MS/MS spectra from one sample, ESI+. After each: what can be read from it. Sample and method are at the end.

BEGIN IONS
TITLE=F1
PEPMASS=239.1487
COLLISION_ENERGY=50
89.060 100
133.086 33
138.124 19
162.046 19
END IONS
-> Tentatively pentaethylene glycol, OCCOCCOCCOCCOCCO (C10H22O6, [M+H]+). Retention 425 s.
Candidates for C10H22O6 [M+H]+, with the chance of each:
pentaethylene glycol, OCCOCCOCCOCCOCCO, p=0.59
not listed, p=0.41
Peak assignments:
133.086 C6H13O3+
89.060 C4H9O2+

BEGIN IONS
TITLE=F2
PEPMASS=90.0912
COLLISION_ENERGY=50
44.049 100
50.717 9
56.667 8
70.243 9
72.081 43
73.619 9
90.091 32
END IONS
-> C4H12NO+; most likely C4H11NO as [M+H]+. No structure assigned. Likely class: Organonitrogen compounds. The spectrum may be mixed. Retention 425 s.
Candidates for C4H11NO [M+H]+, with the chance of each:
2-(ethylamino)ethanol, CCNCCO, p=0.27
Dimethylethanolamine, CN(C)CCO, p=0.25
3-(methylamino)propan-1-ol, CNCCCO, p=0.05
not listed, p=0.43
Peak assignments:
90.091 precursor
72.081 C4H10N+ (H2O lost)
44.049 C2H6N+ (C2H6O lost)

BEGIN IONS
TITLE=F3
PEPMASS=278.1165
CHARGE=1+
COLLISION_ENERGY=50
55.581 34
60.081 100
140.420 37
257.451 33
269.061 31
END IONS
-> Composition C10H20N3O4S+; not identified further. This scan alone may not settle the call. Some main peaks are unassigned, so the spectrum may be mixed. Retention 425 s.

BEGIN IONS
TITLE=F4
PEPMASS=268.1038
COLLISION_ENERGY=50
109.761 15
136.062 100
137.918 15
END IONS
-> Composition C10H14N5O4+; not identified further. This scan alone may not settle the call. Retention 425 s.
Candidates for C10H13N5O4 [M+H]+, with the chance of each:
2-(hydroxymethyl)-5-(2-imino-1H-purin-9-yl)oxolane-3,4-diol, N=c1nc2c(c[nH]1)ncn2C1OC(CO)C(O)C1O, p=0.12
Adenosine, Nc1ncnc2c1ncn2C1OC(CO)C(O)C1O, p=0.04
2-(6-aminopurin-9-yl)oxane-3,4,5-triol, Nc1ncnc2c1ncn2C1OCC(O)C(O)C1O, p=0.04
not listed, p=0.80
Peak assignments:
136.062 C5H6N5+

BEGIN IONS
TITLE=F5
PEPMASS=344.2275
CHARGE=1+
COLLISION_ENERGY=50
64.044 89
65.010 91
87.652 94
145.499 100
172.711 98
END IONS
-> Ion formula probably C14H34NO8+. This scan alone may not settle the call. Some main peaks are unassigned, so the spectrum may be mixed. Retention 426 s.

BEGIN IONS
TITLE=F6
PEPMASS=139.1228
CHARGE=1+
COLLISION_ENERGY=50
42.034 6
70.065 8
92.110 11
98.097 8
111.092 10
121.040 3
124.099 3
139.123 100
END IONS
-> Composition C8H15N2+; not identified further. Retention 426 s.
Peak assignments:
139.123 precursor
111.092 C6H11N2+ (C2H4 lost)
98.097 C6H12N+ (C2H3N lost)
70.065 C4H8N+ (C4H7N lost)
42.034 C2H4N+ (C6H11N lost)

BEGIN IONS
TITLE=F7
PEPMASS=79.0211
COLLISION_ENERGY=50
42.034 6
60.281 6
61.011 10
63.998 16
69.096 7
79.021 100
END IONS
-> C2H7OS+; most likely C2H6OS as [M+H]+. No structure assigned. Retention 426 s.
Candidates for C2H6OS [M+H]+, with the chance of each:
Dimethyl sulfoxide, C[S+](C)[O-], p=0.10
2-Mercaptoethanol, OCCS, p=0.04
not listed, p=0.86
Peak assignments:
79.021 precursor
61.011 C2H5S+ (H2O lost)

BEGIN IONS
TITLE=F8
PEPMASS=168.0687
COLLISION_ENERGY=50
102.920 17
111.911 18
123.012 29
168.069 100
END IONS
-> Composition C5H14NO3S+; not identified further. This scan alone may not settle the call. Retention 426 s.

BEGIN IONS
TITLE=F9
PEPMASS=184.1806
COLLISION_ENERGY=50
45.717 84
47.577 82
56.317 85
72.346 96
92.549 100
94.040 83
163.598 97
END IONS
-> Composition C10H22N3+; not identified further. This scan alone may not settle the call. Some main peaks are unassigned, so the spectrum may be mixed. Retention 426 s.

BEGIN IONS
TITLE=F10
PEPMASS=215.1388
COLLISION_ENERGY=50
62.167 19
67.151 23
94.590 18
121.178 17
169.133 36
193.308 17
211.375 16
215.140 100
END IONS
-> Composition C10H19N2O3+; not identified further. This scan alone may not settle the call. Retention 426 s.

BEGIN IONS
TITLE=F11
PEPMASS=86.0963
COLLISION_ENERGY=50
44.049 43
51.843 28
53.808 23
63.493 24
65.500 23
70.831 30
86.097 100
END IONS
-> Composition C5H12N+; not identified further. This scan alone may not settle the call. Retention 426 s.

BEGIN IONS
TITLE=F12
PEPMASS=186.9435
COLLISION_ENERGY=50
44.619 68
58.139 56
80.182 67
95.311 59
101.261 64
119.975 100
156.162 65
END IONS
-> Likely inorganic or metal-containing ion. This scan alone may not settle the call. The spectrum may be mixed. Retention 426 s.

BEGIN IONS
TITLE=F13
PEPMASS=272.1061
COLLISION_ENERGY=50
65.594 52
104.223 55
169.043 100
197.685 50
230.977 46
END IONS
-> Composition C11H18N3O3S+; not identified further. This scan alone may not settle the call. Some main peaks are unassigned, so the spectrum may be mixed. Retention 426 s.

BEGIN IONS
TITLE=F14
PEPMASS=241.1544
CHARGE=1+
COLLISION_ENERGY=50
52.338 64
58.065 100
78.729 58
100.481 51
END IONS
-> Composition C12H21N2O3+; not identified further. This scan alone may not settle the call. Some main peaks are unassigned, so the spectrum may be mixed. Retention 426 s.

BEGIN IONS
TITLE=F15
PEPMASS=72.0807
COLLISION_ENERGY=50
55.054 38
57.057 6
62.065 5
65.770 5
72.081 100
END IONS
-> Composition C4H10N+; not identified further. Retention 427 s.
Peak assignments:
72.081 precursor
55.054 C4H7+ (NH3 lost)

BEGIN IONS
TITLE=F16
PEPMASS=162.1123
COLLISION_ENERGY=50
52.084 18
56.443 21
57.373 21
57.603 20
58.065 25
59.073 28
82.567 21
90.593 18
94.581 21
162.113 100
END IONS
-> Composition C7H16NO3+; not identified further. Retention 427 s.

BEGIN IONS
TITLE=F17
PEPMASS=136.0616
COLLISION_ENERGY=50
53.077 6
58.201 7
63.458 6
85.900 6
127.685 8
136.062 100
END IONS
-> Ion formula probably C5H6N5+. This scan alone may not settle the call. Retention 427 s.

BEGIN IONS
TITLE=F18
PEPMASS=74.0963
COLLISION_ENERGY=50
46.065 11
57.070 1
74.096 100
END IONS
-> Composition C4H12N+; not identified further. Likely class: Organonitrogen compounds. Retention 428 s.
Peak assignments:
74.096 precursor
57.070 C4H9+ (NH3 lost)
46.065 C2H8N+ (C2H4 lost)

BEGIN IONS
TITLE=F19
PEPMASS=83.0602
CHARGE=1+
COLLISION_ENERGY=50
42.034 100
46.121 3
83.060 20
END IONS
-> Composition C4H7N2+; not identified further. This scan alone may not settle the call. Retention 428 s.
Peak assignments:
83.060 precursor
42.034 C2H4N+ (C2H3N lost)

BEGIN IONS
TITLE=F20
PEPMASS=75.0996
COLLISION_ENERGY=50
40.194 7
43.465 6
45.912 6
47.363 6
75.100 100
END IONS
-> Composition C4H12N+; not identified further. The selected precursor is its M+1 isotope peak. Retention 428 s.

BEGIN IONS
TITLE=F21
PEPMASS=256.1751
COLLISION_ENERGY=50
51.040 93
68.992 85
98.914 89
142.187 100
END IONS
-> Ion formula probably C10H26NO6+. This ion alone may not settle the call. Some main peaks are unassigned, so the spectrum may be mixed. Retention 428 s.

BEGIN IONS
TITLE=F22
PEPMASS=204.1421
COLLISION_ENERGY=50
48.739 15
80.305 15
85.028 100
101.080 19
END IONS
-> Tentatively N-Acetylisoputreanine, CC(=O)NCCCNCCCC(=O)O (C9H18N2O3, [M+H]+). The selected precursor is its M+1 isotope peak. The spectrum may be mixed. Retention 428 s.

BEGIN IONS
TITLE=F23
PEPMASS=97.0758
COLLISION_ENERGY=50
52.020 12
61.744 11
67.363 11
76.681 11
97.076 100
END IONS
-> Composition C5H9N2+; not identified further. This scan alone may not settle the call. Retention 428 s.

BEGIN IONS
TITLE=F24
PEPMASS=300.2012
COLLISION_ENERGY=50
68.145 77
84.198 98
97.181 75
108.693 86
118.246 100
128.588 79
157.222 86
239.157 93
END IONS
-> Ion formula probably C12H30NO7+. This ion alone may not settle the call. Some main peaks are unassigned, so the spectrum may be mixed. Retention 429 s.

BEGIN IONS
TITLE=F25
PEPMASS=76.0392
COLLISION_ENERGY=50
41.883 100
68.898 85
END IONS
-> Ion formula probably C2H6NO2+. This scan alone may not settle the call. Some main peaks are unassigned, so the spectrum may be mixed. Retention 429 s.

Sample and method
Acquired on: Thermo Orbitrap Exploris 240
This injection: run type: pooled QC; chromatography: HILIC; Atlantis Premier BEH Z-HILIC (100 x 2.1mm, 1.7um); material: Red blood cells
Study: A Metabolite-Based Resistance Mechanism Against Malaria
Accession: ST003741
